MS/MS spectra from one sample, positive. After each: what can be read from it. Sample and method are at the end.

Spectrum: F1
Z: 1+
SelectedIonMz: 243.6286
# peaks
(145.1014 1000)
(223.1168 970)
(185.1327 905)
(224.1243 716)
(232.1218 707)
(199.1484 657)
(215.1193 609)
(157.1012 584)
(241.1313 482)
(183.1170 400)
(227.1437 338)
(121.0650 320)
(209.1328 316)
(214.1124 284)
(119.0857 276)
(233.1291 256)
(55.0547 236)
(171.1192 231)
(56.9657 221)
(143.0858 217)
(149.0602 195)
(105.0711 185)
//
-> No annotation. RT = 246 s

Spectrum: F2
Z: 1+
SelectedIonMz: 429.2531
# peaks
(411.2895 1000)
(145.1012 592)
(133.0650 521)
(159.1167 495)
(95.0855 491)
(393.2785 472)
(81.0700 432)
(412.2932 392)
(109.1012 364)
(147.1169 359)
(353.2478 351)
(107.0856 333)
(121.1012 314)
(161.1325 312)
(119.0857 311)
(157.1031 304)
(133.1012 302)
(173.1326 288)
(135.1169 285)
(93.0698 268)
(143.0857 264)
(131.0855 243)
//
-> Mass differences fit HCl to 393.2785. Low-mass fragments fit 173.1326 C13H17+, 161.1325 C12H17+, 159.1167 C12H15+, 147.1169 C11H15+, 145.1012 C11H13+, 143.0857 C11H11+, 135.1169 C10H15+, 133.1012 C10H13+, 131.0855 C10H11+, 121.1012 C9H13+, 119.0857 C9H11+, 109.1012 C8H13+, 107.0856 C8H11+, 95.0855 C7H11+, 93.0698 C7H9+, 81.0700 C6H9+. RT = 256 s

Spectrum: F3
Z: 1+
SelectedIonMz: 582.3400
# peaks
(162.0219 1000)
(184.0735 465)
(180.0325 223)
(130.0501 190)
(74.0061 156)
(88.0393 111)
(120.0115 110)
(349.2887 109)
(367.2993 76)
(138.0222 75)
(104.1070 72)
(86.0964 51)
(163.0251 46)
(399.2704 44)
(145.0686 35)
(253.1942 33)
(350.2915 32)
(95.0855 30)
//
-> Low-mass fragments fit 130.0501 C5H8NO3+, 104.1070 C5H14NO+, 88.0393 C3H6NO2+, 86.0964 C5H12N+. RT = 268 s

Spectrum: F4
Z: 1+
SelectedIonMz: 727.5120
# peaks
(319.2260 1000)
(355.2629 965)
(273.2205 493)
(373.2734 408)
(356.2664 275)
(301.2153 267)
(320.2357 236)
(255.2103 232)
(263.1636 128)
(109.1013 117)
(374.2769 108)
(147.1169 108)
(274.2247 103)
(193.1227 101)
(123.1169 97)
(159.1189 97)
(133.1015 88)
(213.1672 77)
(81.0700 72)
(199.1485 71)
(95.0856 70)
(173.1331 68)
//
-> Low-mass fragments fit 173.1331 C13H17+, 147.1169 C11H15+, 133.1015 C10H13+, 123.1169 C9H15+, 109.1013 C8H13+, 95.0856 C7H11+, 81.0700 C6H9+. RT = 270 s

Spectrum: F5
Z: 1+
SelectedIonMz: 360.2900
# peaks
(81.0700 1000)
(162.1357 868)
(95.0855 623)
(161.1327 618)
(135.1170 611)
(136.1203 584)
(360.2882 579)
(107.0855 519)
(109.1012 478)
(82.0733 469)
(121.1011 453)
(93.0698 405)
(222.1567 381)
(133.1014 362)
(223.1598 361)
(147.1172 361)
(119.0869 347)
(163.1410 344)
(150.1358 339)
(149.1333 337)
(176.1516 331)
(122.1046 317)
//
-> Low-mass fragments fit 161.1327 C12H17+, 149.1333 C11H17+, 147.1172 C11H15+, 135.1170 C10H15+, 133.1014 C10H13+, 121.1011 C9H13+, 109.1012 C8H13+, 107.0855 C8H11+, 95.0855 C7H11+, 93.0698 C7H9+, 81.0700 C6H9+. RT = 273 s

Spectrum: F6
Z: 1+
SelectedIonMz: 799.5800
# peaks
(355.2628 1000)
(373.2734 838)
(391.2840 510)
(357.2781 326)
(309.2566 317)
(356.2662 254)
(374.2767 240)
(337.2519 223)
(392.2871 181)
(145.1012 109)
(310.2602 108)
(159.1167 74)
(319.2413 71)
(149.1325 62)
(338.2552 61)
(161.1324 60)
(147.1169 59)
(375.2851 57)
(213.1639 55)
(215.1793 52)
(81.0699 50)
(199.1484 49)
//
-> Low-mass fragments fit 161.1324 C12H17+, 159.1167 C12H15+, 149.1325 C11H17+, 147.1169 C11H15+, 145.1012 C11H13+. RT = 286 s

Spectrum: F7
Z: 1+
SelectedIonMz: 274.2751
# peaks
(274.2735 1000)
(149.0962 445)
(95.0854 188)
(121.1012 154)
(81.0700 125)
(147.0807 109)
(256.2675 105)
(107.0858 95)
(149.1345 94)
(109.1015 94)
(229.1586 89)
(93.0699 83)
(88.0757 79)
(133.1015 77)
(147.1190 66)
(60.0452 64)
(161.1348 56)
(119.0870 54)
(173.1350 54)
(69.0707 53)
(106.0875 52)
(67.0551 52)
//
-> Likely formula C16H35NO2 ([M+H]+, ion C16H36NO2+). RT = 287 s

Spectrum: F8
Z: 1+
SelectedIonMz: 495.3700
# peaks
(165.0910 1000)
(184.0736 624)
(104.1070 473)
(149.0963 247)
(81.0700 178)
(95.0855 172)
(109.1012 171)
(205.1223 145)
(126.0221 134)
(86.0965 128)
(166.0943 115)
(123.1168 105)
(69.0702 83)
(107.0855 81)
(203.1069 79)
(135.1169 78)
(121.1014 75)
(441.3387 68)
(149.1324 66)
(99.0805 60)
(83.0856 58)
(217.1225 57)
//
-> Low-mass fragments fit 149.1324 C11H17+, 135.1169 C10H15+, 123.1168 C9H15+, 121.1014 C9H13+, 109.1012 C8H13+, 107.0855 C8H11+, 104.1070 C5H14NO+, 95.0855 C7H11+, 86.0965 C5H12N+, 83.0856 C6H11+, 81.0700 C6H9+, 69.0702 C5H9+. RT = 292 s

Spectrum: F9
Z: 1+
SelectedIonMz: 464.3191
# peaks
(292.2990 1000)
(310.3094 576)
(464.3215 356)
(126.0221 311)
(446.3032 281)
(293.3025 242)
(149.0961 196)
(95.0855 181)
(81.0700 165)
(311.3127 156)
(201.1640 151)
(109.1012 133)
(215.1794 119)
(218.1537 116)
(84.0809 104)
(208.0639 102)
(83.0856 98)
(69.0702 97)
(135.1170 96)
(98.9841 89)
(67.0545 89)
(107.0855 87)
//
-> Low-mass fragments fit 135.1170 C10H15+, 109.1012 C8H13+, 107.0855 C8H11+, 95.0855 C7H11+, 84.0809 C5H10N+, 83.0856 C6H11+, 81.0700 C6H9+, 69.0702 C5H9+, 67.0545 C5H7+. RT = 319 s

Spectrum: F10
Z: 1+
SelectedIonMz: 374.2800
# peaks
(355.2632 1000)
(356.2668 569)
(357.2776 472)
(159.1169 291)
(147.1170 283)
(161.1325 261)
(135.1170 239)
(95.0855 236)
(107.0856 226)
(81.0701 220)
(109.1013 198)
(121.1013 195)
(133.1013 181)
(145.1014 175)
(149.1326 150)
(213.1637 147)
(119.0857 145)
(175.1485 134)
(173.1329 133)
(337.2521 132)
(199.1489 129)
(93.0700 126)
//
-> Low-mass fragments fit 173.1329 C13H17+, 161.1325 C12H17+, 159.1169 C12H15+, 149.1326 C11H17+, 147.1170 C11H15+, 145.1014 C11H13+, 135.1170 C10H15+, 133.1013 C10H13+, 121.1013 C9H13+, 119.0857 C9H11+, 109.1013 C8H13+, 107.0856 C8H11+, 95.0855 C7H11+, 93.0700 C7H9+, 81.0701 C6H9+. RT = 328 s

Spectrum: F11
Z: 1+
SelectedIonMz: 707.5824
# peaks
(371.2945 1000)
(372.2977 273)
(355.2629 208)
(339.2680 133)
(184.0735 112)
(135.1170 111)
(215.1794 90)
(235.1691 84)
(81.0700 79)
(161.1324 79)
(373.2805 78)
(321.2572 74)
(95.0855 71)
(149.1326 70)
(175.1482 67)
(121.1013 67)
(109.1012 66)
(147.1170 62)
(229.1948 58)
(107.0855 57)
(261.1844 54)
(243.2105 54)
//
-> Low-mass fragments fit 161.1324 C12H17+, 149.1326 C11H17+, 147.1170 C11H15+, 135.1170 C10H15+, 121.1013 C9H13+, 109.1012 C8H13+, 107.0855 C8H11+, 95.0855 C7H11+, 81.0700 C6H9+. RT = 328 s

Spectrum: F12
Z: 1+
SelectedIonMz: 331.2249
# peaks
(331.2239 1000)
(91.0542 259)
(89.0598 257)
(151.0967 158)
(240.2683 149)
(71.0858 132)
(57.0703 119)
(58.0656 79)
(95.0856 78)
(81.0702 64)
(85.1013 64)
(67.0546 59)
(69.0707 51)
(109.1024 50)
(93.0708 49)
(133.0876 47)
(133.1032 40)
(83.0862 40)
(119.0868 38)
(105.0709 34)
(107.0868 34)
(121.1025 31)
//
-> Ion formula probably C19H32NaO3+. This ion alone may not settle the call. RT = 337 s.
Annotated peaks: 331.2239 = precursor | 121.1025 = C9H13+ | 119.0868 = C9H11+ | 109.1024 = C8H13+ | 107.0868 = C8H11+ | 105.0709 = C8H9+ | 95.0856 = C7H11+ | 93.0708 = C7H9+ | 91.0542 = C7H7+ | 85.1013 = C6H13+ | 83.0862 = C6H11+ | 81.0702 = C6H9+ | 71.0858 = C5H11+ | 69.0707 = C5H9+ | 67.0546 = C5H7+ | 57.0703 = C4H9+

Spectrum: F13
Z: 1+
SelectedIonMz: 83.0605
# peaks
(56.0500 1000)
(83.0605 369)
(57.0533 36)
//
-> Likely formula C4H6N2 ([M+H]+, ion C4H7N2+). RT = 340 s.
Possible structures for C4H6N2 [M+H]+ (probability): Fomepizole, Cc1cn[nH]c1 (0.39) | 4-methylimidazole, Cc1cnc[nH]1 (0.09) | other (0.52)
Annotated peaks: 83.0605 = precursor | 56.0500 = C3H6N+ (HCN lost)

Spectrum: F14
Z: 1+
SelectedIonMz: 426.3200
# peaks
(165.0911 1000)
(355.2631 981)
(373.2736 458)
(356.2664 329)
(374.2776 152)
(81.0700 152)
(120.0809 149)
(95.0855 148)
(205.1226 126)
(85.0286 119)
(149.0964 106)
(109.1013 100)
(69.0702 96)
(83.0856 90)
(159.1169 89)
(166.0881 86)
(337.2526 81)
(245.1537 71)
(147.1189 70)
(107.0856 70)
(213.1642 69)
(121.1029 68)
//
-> [M+NH4]+ of C24H40O5; probably cholic acid, CC(CCC(=O)O)C1CCC2C3C(O)CC4CC(O)CCC4(C)C3CC(O)C12C or a near isomer. Likely class: Steroids and steroid derivatives. RT = 342 s.
Possible structures for C24H40O5 [M+NH4]+ (probability): cholic acid, CC(CCC(=O)O)C1CCC2C3C(O)CC4CC(O)CCC4(C)C3CC(O)C12C (0.13) | avicholic acid, CC(CCC(=O)O)C1C(O)CC2C3C(O)CC4CC(O)CCC4(C)C3CCC21C (0.07) | 3alpha,11beta,12beta-Trihydroxy-5beta-cholan-24-oic Acid, CC(CCC(=O)O)C1CCC2C3CCC4CC(O)CCC4(C)C3C(O)C(O)C12C (0.07) | 6a,12a-Dihydroxylithocholic acid, CC(CCC(=O)O)C1CCC2C3CC(O)C4CC(O)CCC4(C)C3CC(O)C12C (0.05) | 3alpha,12alpha,15alpha-Trihydroxy-5beta-cholan-24-oic Acid, CC(CCC(=O)O)C1CC(O)C2C3CCC4CC(O)CCC4(C)C3CC(O)C12C (0.05) | other (0.63)
Annotated peaks: 373.2736 = C24H37O3+ (2 H2O + NH3 lost) | 355.2631 = C24H35O2+ (H9NO3 lost) | 337.2526 = C24H33O+ (H11NO4 lost) | 213.1642 = C16H21+ | 205.1226 = C13H17O2+ | 165.0911 = C10H13O2+ | 159.1169 = C12H15+ | 149.0964 = C10H13O+ | 109.1013 = C8H13+ | 107.0856 = C8H11+ | 95.0855 = C7H11+ | 85.0286 = C4H5O2+ | 83.0856 = C6H11+ | 81.0700 = C6H9+ | 69.0702 = C5H9+

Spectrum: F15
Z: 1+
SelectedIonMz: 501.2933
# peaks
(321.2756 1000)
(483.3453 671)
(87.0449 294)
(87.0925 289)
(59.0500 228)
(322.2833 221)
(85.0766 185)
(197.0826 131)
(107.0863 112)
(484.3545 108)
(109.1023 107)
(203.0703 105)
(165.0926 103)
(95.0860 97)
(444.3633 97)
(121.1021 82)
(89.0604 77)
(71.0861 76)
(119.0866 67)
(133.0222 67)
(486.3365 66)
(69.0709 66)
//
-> Low-mass fragments fit 121.1021 C9H13+, 119.0866 C9H11+, 109.1023 C8H13+, 107.0863 C8H11+, 95.0860 C7H11+, 89.0604 C4H9O2+, 87.0925 C4H11N2+, 87.0449 C4H7O2+, 85.0766 C4H9N2+, 71.0861 C5H11+, 69.0709 C5H9+, 59.0500 C3H7O+. RT = 344 s

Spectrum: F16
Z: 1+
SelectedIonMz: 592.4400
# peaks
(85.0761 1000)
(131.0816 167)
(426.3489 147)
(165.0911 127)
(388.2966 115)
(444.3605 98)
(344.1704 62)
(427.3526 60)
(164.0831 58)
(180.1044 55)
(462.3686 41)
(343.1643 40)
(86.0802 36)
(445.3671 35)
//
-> Ion formula probably C29H63NNaO9+. This ion alone may not settle the call. Much of the strong signal is not assigned to this ion. RT = 345 s

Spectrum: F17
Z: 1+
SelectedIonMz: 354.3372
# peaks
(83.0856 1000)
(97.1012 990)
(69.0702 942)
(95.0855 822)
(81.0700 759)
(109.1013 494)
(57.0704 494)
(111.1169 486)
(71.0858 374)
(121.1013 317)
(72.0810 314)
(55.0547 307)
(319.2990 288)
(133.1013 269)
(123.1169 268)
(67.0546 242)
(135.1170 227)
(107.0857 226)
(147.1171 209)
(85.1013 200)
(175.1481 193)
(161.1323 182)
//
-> Composition C22H44NO2+; not identified further. This scan alone may not settle the call. RT = 347 s.
Annotated peaks: 319.2990 = C22H39O+ (H2O + NH3 lost) | 175.1481 = C13H19+ | 161.1323 = C12H17+ | 147.1171 = C11H15+ | 135.1170 = C10H15+ | 133.1013 = C10H13+ | 123.1169 = C9H15+ | 121.1013 = C9H13+ | 111.1169 = C8H15+ | 109.1013 = C8H13+ | 107.0857 = C8H11+ | 97.1012 = C7H13+ | 95.0855 = C7H11+ | 85.1013 = C6H13+ | 83.0856 = C6H11+ | 81.0700 = C6H9+ | 72.0810 = C4H10N+ | 71.0858 = C5H11+ | 69.0702 = C5H9+ | 67.0546 = C5H7+ | 57.0704 = C4H9+ | 55.0547 = C4H7+

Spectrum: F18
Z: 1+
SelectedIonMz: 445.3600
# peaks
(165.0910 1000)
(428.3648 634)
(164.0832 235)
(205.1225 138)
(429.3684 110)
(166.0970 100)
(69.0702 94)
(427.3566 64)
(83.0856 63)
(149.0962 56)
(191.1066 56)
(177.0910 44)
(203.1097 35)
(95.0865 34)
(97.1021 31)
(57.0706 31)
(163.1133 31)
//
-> Low-mass fragments fit 83.0856 C6H11+, 69.0702 C5H9+. RT = 366 s

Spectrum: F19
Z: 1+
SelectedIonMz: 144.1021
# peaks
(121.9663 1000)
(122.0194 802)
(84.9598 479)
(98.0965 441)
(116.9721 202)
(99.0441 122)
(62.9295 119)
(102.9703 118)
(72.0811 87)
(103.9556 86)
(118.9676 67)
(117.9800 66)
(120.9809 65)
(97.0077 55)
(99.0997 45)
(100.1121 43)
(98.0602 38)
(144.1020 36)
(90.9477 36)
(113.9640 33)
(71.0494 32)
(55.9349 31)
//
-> Composition C7H14NO2+; not identified further. Much of the strong signal is not assigned to this ion. RT = 488 s

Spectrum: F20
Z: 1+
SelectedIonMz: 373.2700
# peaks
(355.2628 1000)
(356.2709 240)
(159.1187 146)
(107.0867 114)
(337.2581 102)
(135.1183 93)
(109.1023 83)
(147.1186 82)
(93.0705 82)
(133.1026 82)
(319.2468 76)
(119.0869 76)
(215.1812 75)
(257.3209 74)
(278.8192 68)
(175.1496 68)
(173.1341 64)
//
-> Low-mass fragments fit 119.0869 C9H11+, 109.1023 C8H13+, 107.0867 C8H11+, 93.0705 C7H9+. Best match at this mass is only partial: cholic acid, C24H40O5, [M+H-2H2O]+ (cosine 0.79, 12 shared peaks). RT = 512 s

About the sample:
Source: Mus musculus
MS platform: Q Exactive
Preparation in this study: Fecal samples extracted and analysed by reversed-phase LC-MS/MS on a Q Exactive in positive mode; features detected and networked with GNPS, m/z 75-1000.
Time: age 11.5 weeks
Treatment: intermittent hypoxia and hypercapnia
Health: obstructive sleep apnea model
Method: RPLC positive mode Q Exactive
Material: feces
Medium: high-fat diet
Genotype: Ldlr knockout
Data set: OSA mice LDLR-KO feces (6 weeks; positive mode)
Keywords: sleep apnea, atherosclerosis, gut microbiome, gut metabolome, metabolic diseases
